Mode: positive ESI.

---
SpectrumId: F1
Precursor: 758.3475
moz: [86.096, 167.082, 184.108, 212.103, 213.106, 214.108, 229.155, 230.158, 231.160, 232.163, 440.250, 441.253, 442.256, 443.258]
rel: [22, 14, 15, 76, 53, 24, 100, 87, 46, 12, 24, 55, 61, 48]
annotation: ["C5H12N+", "C8H11N2O2+", "C8H14N3O2+", "C9H14N3O3+", null, null, "C11H21N2O3+", null, "C13H19N4+", null, null, "C29H33N2O2+", null, null]
Likely formula C34H47N9O11 ([M+H]+, ion C34H48N9O11+). A better scan would help confirm this. Estimated probability 0.81. RT 4.1 min.

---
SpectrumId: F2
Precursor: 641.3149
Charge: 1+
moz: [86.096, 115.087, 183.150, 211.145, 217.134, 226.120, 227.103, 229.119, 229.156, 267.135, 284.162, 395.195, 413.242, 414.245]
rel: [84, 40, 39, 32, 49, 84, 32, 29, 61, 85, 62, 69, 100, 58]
By mass alone: 115.087 C5H11N2O+, 86.096 C5H12N+. Often a marker: 86.096 (leucine or isoleucine immonium); isomers are possible. No confident formula. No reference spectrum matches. RT 4.1 min.

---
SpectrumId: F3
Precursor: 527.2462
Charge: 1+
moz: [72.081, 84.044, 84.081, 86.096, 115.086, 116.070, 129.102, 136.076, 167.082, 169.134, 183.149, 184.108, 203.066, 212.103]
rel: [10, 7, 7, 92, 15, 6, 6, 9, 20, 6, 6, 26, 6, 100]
annotation: ["C4H10N+", "C4H6NO+", "C5H10N+", "C5H12N+", "C5H11N2O+", "C5H10NO2+", "C6H13N2O+", "C8H10NO+", "C8H11N2O2+", "C9H17N2O+", "C10H19N2O+", "C8H14N3O2+", "C7H11N2O5+", "C9H14N3O3+"]
Likely formula C22H34N6O9 ([M+H]+, ion C22H35N6O9+). Estimated probability 0.89. RT 4.2 min.

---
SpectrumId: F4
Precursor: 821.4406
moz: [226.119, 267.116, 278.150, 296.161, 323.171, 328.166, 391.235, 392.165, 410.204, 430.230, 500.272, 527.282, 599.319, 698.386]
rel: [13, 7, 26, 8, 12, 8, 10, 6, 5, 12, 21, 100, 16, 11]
annotation: ["C10H16N3O3+", null, "C14H20N3O3+", null, null, "C18H22N3O3+", null, null, null, null, null, null, null, null]
Ion formula probably C36H62N8NaO12+. This ion alone may not settle the call. Estimated probability 0.79. RT 4.2 min.

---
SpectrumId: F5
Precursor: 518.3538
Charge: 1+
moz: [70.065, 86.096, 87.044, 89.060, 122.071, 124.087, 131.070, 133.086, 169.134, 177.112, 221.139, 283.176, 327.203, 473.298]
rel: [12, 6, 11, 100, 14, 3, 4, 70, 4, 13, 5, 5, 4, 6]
annotation: [null, null, "C4H7O2+", "C4H9O2+", null, null, null, null, null, "C8H17O4+", "C10H21O5+", "C12H27O7+", null, "C21H45O11+"]
Likely formula C23H48O11 ([M+NH4]+, ion C23H52NO11+). A better scan would help confirm this. Estimated probability 0.89. RT 4.2 min.

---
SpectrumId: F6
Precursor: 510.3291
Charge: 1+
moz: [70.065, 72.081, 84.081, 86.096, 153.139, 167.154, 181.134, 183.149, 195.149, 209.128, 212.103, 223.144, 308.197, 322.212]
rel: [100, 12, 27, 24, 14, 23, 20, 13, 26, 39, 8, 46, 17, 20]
annotation: ["C4H8N+", "C4H10N+", "C5H10N+", "C5H12N+", "C9H17N2+", "C10H19N2+", "C10H17N2O+", "C10H19N2O+", "C11H19N2O+", "C11H17N2O2+", "C9H14N3O3+", "C12H19N2O2+", "C16H26N3O3+", "C17H28N3O3+"]
Likely formula C25H43N5O6 ([M+H]+, ion C25H44N5O6+). A better scan would help confirm this. Estimated probability 0.74. RT 4.2 min.

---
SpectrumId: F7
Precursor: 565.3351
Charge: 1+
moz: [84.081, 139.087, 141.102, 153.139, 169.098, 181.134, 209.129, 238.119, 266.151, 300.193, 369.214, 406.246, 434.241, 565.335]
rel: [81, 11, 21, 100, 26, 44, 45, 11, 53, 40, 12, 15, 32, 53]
Formula candidates: C27H45N6O7+ (100% of fragment height). The first would be C27H44N6O7 as [M+H]+. Under C27H45N6O7+: fragments: 434.241 C21H32N5O5+, 406.246 C20H32N5O4+, 369.214 C17H29N4O5+, 300.193 C14H26N3O4+, 266.151 C13H20N3O3+, 238.119 C11H16N3O3+, 209.129 C11H17N2O2+, 181.134 C10H17N2O+, 169.098 C8H13N2O2+, 153.139 C9H17N2+, 141.102 C7H13N2O+, 139.087 C7H11N2O+, 84.081 C5H10N+. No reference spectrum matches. RT 4.2 min.

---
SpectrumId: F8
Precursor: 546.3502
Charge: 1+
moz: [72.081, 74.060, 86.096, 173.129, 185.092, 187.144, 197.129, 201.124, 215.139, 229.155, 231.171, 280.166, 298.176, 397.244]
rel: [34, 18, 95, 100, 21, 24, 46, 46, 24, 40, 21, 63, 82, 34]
annotation: ["C4H10N+", "C3H8NO+", "C5H12N+", "C8H17N2O2+", "C8H13N2O3+", "C9H19N2O2+", "C10H17N2O2+", "C9H17N2O3+", "C10H19N2O3+", "C11H21N2O3+", "C11H23N2O3+", "C14H22N3O3+", "C14H24N3O4+", "C19H33N4O5+"]
Ion formula probably C25H48N5O8+. Estimated probability 0.56. RT 4.2 min.

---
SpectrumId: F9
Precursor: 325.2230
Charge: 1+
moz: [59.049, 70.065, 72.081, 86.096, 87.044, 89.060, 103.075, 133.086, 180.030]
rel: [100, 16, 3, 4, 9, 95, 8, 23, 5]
By mass alone: 103.075 C5H11O2+, 89.060 C4H9O2+, 87.044 C4H7O2+, 70.065 C4H8N+, 59.049 C3H7O+. Often a marker: 89.060 (polyethylene glycol unit), 70.065 (proline immonium); isomers are possible. No confident formula. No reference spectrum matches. RT 4.2 min.

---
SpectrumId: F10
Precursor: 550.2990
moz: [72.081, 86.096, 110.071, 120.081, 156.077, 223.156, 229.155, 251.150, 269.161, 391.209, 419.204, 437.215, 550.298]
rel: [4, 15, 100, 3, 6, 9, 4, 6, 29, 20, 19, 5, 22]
annotation: [null, "C5H12N+", "C5H8N3+", null, "C6H10N3O2+", "C11H19N4O+", "C11H21N2O3+", null, "C12H21N4O3+", "C18H27N6O4+", "C19H27N6O5+", "C19H29N6O6+", "C25H40N7O7+ (precursor)"]
Likely formula C25H39N7O7 ([M+H]+, ion C25H40N7O7+). Estimated probability 0.86. RT 4.3 min.

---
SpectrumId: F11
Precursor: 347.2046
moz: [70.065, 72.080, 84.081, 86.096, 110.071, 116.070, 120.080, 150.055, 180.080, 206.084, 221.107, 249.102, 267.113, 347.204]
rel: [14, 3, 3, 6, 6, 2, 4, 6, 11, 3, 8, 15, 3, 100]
By mass alone: 120.080 C8H10N+, 116.070 C5H10NO2+, 110.071 C5H8N3+, 86.096 C5H12N+, 84.081 C5H10N+, 72.080 C4H10N+, 70.065 C4H8N+. Often a marker: 120.080 (phenylalanine immonium), 110.071 (histidine immonium), 86.096 (leucine or isoleucine immonium); isomers are possible. No confident formula. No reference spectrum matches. RT 4.3 min.

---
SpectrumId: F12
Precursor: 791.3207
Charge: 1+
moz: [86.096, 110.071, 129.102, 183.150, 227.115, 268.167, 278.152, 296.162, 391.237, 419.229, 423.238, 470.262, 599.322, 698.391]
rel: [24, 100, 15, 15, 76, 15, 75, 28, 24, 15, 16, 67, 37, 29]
By mass alone: 129.102 C6H13N2O+, 110.071 C5H8N3+, 86.096 C5H12N+. Often a marker: 110.071 (histidine immonium), 86.096 (leucine or isoleucine immonium); isomers are possible. No confident formula. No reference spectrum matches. RT 4.3 min.

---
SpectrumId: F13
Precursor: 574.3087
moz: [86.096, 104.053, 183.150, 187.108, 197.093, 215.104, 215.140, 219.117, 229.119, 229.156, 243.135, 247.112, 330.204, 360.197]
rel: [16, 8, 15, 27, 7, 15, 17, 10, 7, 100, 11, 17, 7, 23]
annotation: ["C5H12N+", null, "C10H19N2O+", "C8H15N2O3+", "C9H13N2O3+", "C9H15N2O4+", "C10H19N2O3+", "C17H15+", "C10H17N2O4+", "C11H21N2O3+", null, "C18H15O+", null, "C12H30N3O9+"]
Ion formula probably C25H44N5O10+. Estimated probability 0.56. RT 4.3 min.

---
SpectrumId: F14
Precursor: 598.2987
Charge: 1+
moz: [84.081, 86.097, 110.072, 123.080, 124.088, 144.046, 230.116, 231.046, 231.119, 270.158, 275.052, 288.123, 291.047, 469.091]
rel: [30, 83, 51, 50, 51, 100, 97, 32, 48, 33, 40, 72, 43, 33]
By mass alone: 86.097 C5H12N+, 84.081 C5H10N+. Often a marker: 86.097 (leucine or isoleucine immonium), 84.081 (lysine or pipecolate immonium); isomers are possible. No confident formula. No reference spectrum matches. RT 4.3 min.

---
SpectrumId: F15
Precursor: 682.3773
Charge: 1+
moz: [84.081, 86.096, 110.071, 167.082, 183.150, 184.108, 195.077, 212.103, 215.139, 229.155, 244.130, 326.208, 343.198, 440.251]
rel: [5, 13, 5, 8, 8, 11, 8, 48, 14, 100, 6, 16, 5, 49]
By mass alone: 167.082 C8H11N2O2+, 110.071 C5H8N3+, 86.096 C5H12N+, 84.081 C5H10N+. No confident formula. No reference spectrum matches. RT 4.3 min.

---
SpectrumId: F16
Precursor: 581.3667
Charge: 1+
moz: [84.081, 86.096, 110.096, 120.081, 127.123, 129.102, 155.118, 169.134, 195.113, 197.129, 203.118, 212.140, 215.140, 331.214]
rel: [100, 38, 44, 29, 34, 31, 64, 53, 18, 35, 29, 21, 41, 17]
annotation: ["C5H10N+", "C5H12N+", "C7H12N+", "C8H10N+", "C7H15N2+", "C6H13N2O+", "C8H15N2O+", "C9H17N2O+", "C10H15N2O2+", "C10H17N2O2+", "C12H15N2O+", "C10H18N3O2+", "C10H19N2O3+", null]
[M+H]+ of C28H48N6O7; a weak lead is CC(C)CC(NC(=O)C(NC(=O)C1CCCN1)C(C)C)C(=O)NCC(=O)N1CCCC1C(=O)NC(C(=O)O)C(C)C or something close to it. Estimated probability 0.50. RT 4.3 min.
Chance of each structure for C28H48N6O7 [M+H]+: CC(C)CC(NC(=O)C(NC(=O)C1CCCN1)C(C)C)C(=O)NCC(=O)N1CCCC1C(=O)NC(C(=O)O)C(C)C 0.23; none of these 0.77

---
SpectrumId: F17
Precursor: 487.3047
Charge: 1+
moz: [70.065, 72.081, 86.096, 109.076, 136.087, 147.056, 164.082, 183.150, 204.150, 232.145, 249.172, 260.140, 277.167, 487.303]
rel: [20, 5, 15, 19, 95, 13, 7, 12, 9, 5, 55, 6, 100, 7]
By mass alone: 136.087 C7H10N3+, 109.076 C6H9N2+, 86.096 C5H12N+, 70.065 C4H8N+. Often a marker: 70.065 (proline immonium); isomers are possible. No confident formula. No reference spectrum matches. RT 4.3 min.

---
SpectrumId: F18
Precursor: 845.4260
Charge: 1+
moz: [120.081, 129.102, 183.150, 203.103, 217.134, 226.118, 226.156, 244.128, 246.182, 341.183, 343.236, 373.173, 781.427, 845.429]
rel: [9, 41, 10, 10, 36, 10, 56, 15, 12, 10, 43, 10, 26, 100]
By mass alone: 129.102 C6H13N2O+, 120.081 C8H10N+. Often a marker: 120.081 (phenylalanine immonium); isomers are possible. No confident formula. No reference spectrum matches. RT 4.3 min.

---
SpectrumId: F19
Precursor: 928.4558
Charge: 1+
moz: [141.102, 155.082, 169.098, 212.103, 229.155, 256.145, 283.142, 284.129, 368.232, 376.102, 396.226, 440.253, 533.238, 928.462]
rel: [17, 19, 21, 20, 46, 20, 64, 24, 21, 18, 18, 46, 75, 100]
By mass alone: 169.098 C8H13N2O2+, 155.082 C7H11N2O2+, 141.102 C7H13N2O+. No confident formula. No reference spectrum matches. RT 4.3 min.

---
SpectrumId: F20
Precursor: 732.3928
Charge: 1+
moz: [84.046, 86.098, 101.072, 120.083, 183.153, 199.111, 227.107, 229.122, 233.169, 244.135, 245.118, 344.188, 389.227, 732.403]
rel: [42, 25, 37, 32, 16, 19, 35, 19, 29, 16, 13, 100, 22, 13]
annotation: [null, null, null, null, null, "C14H15O+", "C15H15O2+", "C15H17O2+", null, null, "C15H17O3+", null, null, null]
Likely formula C33H55N7O10 ([M+Na]+, ion C33H55N7NaO10+). This ion alone may not settle the call. Estimated probability 0.75. RT 4.3 min.

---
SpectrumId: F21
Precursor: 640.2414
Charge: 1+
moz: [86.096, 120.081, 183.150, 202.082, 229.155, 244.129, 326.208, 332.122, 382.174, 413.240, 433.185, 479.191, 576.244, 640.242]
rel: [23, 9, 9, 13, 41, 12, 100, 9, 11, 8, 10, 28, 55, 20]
annotation: ["C5H12N+", "C8H10N+", "C10H19N2O+", "C7H12N3O4+", "C11H21N2O3+", "C10H18N3O4+", null, null, null, null, null, null, "C28H35N5NaO7+", "C29H39N5NaO8S+ (precursor)"]
Likely formula C29H39N5O8S ([M+Na]+, ion C29H39N5NaO8S+). A better scan would help confirm this. Estimated probability 0.87. RT 4.3 min.

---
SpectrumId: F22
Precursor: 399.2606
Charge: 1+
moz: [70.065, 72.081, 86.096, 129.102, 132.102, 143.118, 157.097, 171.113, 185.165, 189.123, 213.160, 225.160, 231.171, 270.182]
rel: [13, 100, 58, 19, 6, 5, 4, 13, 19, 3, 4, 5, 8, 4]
annotation: ["C4H8N+", "C4H10N+", "C5H12N+", "C6H13N2O+", "C6H14NO2+", "C7H15N2O+", "C7H13N2O2+", "C8H15N2O2+", "C10H21N2O+", null, "C11H21N2O2+", "C12H21N2O2+", "C11H23N2O3+", "C13H24N3O3+"]
Ion formula probably C19H35N4O5+. Estimated probability 0.70. RT 4.3 min.

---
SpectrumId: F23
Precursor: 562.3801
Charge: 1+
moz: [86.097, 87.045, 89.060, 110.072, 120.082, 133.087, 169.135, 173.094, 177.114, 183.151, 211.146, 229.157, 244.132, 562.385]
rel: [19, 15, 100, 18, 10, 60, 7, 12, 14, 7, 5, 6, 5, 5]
annotation: [null, "C4H7O2+", "C4H9O2+", null, null, null, null, null, null, null, null, null, null, "C25H56NO12+ (precursor)"]
Likely formula C25H52O12 ([M+NH4]+, ion C25H56NO12+). Class: Organooxygen compounds. A better scan would help confirm this. Estimated probability 0.92. RT 4.3 min.
Chance of each structure for C25H52O12 [M+NH4]+: CC(C)OCCOCCOCCOCCOCCOCCOCCOCCOCCOCCOCCO 0.05; CCOCCOCCOCCOCCOCCOCCOCCOCCOCCOCCOCCOC 0.04; CC(COCCOCCOCCOCCOCCO)OCC(C)OCC(C)OCCOCCOCCO (in silico) 0.04; none of these 0.87

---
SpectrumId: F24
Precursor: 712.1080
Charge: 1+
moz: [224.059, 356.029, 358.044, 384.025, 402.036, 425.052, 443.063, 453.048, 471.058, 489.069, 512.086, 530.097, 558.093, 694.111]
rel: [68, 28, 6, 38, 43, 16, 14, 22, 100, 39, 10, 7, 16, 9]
Formula candidates: C20H31N3O23P+ (96% of fragment height). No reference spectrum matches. RT 4.4 min.

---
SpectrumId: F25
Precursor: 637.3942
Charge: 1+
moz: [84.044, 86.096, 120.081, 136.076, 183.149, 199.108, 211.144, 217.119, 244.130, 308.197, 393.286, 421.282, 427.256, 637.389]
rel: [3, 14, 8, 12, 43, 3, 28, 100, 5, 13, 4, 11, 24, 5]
By mass alone: 120.081 C8H10N+, 86.096 C5H12N+. No confident formula. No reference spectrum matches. RT 4.4 min.

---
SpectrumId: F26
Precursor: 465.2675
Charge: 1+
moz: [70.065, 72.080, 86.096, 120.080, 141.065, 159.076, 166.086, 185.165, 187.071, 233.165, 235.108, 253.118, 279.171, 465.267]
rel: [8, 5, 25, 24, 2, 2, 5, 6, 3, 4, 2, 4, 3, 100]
By mass alone: 159.076 C6H11N2O3+, 141.065 C6H9N2O2+, 120.080 C8H10N+, 86.096 C5H12N+, 72.080 C4H10N+, 70.065 C4H8N+. Often a marker: 120.080 (phenylalanine immonium), 86.096 (leucine or isoleucine immonium), 70.065 (proline immonium); isomers are possible. Formula candidates: C18H37N6O8+ (97% of fragment height). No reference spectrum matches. RT 4.4 min.

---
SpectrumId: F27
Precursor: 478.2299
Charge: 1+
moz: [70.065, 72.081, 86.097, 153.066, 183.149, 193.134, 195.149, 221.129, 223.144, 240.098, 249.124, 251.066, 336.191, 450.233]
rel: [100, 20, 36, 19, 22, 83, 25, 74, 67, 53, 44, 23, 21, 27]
Precursor loses CO to 450.233. By mass alone: 153.066 C7H9N2O2+, 86.097 C5H12N+, 72.081 C4H10N+, 70.065 C4H8N+. Often a marker: 86.097 (leucine or isoleucine immonium), 70.065 (proline immonium); isomers are possible. Formula candidates: C22H32N5O7+ (97% of fragment height). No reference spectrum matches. RT 4.4 min.

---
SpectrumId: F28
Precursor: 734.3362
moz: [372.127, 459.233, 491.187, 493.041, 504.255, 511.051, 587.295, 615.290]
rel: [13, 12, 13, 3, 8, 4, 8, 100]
Formula candidates: C35H53NNaO14+ (73% of fragment height). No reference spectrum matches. RT 4.4 min.

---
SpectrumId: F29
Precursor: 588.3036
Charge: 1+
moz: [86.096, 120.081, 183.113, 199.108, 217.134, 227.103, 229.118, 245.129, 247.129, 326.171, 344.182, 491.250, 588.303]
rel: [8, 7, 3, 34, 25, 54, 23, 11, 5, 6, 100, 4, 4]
annotation: ["C5H12N+", "C8H10N+", null, "C9H15N2O3+", "C13H17N2O+", "C10H15N2O4+", "C10H17N2O4+", "C14H17N2O2+", "C10H19N2O5+", "C15H24N3O5+", "C15H26N3O6+", null, "C29H42N5O8+ (precursor)"]
Likely formula C29H41N5O8 ([M+H]+, ion C29H42N5O8+). Estimated probability 0.79. RT 4.4 min.
Chance of each structure for C29H41N5O8 [M+H]+: CC(C)C(NC(=O)C(CCC(=O)O)NC(=O)C1CCCN1C(=O)C(Cc1ccccc1)NC(=O)C1CCCN1)C(=O)O (in silico) 0.22; none of these 0.78

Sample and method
Organism: Escherichia coli
Acquired on: Orbitrap ID-X
Sample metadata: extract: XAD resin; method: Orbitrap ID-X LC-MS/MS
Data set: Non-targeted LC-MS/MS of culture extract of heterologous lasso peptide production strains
